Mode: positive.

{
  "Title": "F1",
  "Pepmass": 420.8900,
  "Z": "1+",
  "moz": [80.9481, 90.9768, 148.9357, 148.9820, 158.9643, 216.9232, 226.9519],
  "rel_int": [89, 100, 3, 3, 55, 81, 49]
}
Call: Likely inorganic or metal-containing ion. Elutes at 7.7 min.

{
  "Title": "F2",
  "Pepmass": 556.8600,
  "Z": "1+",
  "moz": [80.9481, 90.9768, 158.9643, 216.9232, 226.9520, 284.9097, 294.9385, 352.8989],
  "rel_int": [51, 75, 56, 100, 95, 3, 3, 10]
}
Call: Likely inorganic or metal-containing ion. Elutes at 7.7 min.

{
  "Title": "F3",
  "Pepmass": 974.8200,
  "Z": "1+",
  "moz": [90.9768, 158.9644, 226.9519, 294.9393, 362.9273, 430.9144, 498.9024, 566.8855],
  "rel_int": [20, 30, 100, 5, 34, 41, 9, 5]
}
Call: Likely salt cluster ion: C14H10O24F6Na13+. Elutes at 7.7 min.

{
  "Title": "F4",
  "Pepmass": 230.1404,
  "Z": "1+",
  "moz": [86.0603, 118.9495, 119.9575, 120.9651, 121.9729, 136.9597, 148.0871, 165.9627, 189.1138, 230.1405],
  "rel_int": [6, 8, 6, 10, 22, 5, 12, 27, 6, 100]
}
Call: Tentative composition C12H16N5+. The call may need more than this one scan. Elutes at 7.7 min.

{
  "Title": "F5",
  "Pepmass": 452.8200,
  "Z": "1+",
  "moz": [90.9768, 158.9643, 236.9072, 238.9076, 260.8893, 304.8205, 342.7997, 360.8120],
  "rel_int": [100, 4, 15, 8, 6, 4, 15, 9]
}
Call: Likely inorganic or metal-containing ion. Elutes at 7.7 min.

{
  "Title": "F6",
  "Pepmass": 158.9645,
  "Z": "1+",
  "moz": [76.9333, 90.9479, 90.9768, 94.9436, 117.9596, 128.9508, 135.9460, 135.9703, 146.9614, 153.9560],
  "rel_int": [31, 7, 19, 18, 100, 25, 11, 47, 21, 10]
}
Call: Likely inorganic or metal-containing ion. Elutes at 7.7 min.

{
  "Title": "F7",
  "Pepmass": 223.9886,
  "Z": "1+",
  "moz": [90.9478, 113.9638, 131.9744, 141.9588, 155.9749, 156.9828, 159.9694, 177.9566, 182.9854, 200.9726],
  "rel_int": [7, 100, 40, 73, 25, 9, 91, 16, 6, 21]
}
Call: Likely inorganic or metal-containing ion. Elutes at 7.7 min.

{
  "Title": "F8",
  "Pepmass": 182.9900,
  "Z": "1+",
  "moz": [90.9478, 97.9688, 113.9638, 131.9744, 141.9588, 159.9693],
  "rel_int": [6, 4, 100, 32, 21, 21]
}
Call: Likely inorganic or metal-containing ion. Elutes at 7.8 min.

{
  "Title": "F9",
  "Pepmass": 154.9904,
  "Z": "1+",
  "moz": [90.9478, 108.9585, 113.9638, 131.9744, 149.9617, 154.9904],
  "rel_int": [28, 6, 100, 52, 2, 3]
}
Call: Likely inorganic or metal-containing ion. Elutes at 7.8 min.

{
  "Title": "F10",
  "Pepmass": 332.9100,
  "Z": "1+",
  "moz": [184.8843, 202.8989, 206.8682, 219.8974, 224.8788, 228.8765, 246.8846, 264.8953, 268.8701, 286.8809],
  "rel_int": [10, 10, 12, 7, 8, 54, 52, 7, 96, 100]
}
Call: Likely inorganic or metal-containing ion. Elutes at 7.8 min.

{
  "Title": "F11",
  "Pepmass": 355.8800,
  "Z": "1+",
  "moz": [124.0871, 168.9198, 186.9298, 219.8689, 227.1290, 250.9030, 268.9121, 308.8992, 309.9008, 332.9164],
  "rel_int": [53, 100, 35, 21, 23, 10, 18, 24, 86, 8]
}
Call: Likely inorganic or metal-containing ion. Elutes at 7.8 min.

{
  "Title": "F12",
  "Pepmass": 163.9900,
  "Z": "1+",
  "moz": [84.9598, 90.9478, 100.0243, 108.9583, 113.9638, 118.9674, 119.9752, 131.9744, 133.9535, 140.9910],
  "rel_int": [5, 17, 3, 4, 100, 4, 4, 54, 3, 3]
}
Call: Likely inorganic or metal-containing ion. Elutes at 7.8 min.

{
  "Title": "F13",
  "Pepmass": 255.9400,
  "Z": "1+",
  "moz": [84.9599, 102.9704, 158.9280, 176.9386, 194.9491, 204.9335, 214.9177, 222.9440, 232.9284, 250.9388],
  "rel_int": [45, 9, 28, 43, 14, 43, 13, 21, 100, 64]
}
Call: Likely inorganic or metal-containing ion. Elutes at 7.8 min.

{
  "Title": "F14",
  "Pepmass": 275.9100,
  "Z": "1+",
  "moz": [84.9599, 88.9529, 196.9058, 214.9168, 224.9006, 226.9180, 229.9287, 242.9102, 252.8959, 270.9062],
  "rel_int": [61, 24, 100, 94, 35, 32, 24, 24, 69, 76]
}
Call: Likely inorganic or metal-containing ion. Elutes at 7.8 min.

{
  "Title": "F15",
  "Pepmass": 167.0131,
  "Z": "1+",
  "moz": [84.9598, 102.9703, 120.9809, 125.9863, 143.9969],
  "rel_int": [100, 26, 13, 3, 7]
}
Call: Likely inorganic or metal-containing ion. Elutes at 7.8 min.

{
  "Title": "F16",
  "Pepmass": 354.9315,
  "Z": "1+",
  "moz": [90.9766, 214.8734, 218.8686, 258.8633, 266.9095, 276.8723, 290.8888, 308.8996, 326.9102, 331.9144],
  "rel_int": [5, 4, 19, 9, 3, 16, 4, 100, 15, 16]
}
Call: Likely inorganic or metal-containing ion. Elutes at 7.8 min.

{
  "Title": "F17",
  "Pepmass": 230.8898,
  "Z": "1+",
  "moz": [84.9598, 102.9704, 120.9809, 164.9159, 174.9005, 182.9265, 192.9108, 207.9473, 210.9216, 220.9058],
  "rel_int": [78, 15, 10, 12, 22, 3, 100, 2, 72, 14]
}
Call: Likely inorganic or metal-containing ion. Elutes at 7.8 min.

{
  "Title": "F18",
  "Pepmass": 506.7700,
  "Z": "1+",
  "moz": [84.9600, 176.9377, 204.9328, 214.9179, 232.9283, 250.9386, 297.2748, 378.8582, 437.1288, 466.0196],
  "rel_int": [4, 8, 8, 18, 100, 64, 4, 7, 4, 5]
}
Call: Likely inorganic or metal-containing ion. Elutes at 7.8 min.

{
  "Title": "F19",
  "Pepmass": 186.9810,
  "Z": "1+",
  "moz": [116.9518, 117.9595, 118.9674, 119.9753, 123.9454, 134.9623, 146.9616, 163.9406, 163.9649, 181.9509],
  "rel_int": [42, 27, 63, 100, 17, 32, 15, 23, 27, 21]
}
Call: Likely inorganic or metal-containing ion. Elutes at 7.8 min.

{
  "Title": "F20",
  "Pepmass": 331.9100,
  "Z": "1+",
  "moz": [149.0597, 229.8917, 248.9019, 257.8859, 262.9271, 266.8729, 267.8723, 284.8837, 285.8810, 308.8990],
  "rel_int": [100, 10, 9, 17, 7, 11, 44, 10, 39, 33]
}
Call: Likely inorganic or metal-containing ion. Elutes at 7.8 min.

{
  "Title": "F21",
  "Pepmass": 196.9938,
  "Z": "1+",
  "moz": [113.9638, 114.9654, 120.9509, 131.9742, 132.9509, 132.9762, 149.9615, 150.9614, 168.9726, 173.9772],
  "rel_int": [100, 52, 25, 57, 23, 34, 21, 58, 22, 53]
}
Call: Likely inorganic or metal-containing ion. Elutes at 7.8 min.

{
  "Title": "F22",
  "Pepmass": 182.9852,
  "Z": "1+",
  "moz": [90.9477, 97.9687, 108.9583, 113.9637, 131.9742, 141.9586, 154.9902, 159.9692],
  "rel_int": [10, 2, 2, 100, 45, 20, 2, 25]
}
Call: Likely inorganic or metal-containing ion. Elutes at 7.8 min.

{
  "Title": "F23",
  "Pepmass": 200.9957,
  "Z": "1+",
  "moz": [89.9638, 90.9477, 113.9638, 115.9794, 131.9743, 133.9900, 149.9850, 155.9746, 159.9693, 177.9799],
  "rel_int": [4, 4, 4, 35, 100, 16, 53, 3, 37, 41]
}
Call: Likely inorganic or metal-containing ion. Elutes at 7.9 min.

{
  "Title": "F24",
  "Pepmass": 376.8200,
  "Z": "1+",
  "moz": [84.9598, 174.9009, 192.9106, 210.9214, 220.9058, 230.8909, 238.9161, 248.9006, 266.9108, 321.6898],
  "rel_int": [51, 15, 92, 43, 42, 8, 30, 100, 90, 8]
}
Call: Likely inorganic or metal-containing ion. Elutes at 7.9 min.

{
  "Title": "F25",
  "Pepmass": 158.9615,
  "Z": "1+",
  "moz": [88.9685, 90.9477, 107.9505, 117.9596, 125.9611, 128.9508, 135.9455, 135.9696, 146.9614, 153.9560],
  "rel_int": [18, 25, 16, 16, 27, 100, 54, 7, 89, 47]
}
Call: Likely inorganic or metal-containing ion. Elutes at 7.9 min.

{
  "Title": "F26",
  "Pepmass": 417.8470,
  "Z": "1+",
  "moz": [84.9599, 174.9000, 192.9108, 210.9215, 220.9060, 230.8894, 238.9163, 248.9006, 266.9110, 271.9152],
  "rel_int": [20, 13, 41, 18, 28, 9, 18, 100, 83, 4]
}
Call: Likely inorganic or metal-containing ion. Elutes at 7.9 min.

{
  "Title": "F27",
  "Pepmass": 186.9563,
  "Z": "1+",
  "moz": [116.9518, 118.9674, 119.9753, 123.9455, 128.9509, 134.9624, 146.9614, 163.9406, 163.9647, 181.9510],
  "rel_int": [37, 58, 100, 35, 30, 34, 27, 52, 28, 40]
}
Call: Likely inorganic or metal-containing ion. Elutes at 7.9 min.

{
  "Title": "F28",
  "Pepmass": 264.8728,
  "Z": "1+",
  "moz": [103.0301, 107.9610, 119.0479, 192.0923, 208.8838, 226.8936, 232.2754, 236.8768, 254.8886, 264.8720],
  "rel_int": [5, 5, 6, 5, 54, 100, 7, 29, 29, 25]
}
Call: Likely inorganic or metal-containing ion. Elutes at 7.9 min.

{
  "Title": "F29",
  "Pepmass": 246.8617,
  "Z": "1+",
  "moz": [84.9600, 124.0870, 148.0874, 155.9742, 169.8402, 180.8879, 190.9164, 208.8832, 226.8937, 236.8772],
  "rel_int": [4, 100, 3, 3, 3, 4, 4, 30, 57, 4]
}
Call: Likely inorganic or metal-containing ion. Elutes at 7.9 min.

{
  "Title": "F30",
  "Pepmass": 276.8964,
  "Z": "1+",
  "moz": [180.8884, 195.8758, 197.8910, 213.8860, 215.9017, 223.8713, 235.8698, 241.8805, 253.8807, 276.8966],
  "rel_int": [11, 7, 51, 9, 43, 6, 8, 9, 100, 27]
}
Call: Likely inorganic or metal-containing ion. Elutes at 7.9 min.

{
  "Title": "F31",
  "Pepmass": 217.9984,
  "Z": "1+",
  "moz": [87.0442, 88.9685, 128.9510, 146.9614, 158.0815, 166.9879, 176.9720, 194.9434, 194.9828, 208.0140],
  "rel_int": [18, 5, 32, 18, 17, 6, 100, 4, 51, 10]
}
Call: Likely inorganic or metal-containing ion. Elutes at 8.0 min.

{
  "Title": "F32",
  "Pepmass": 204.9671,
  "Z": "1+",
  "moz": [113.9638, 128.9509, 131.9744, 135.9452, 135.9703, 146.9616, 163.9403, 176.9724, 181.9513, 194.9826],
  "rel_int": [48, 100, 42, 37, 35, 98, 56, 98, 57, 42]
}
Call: Likely inorganic or metal-containing ion. Elutes at 8.0 min.

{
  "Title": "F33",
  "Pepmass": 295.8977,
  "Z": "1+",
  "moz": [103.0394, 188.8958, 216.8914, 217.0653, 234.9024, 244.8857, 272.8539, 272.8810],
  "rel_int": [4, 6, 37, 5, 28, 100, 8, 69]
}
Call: Likely inorganic or metal-containing ion. Elutes at 8.0 min.

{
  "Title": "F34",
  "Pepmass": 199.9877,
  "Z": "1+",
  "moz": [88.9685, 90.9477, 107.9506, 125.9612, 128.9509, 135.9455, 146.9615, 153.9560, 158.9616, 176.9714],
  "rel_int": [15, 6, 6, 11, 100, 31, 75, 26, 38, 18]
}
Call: Likely inorganic or metal-containing ion. Elutes at 8.0 min.

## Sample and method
Acquired on: Q-Exactive
Preparation in this study: Q-Exactive LC-MS/MS with collision energy 15 or stepped; HPLC fractions of extract re-analysed.
Run type: pooled QC
Dataset: Methylobacter Natural Product Discovery
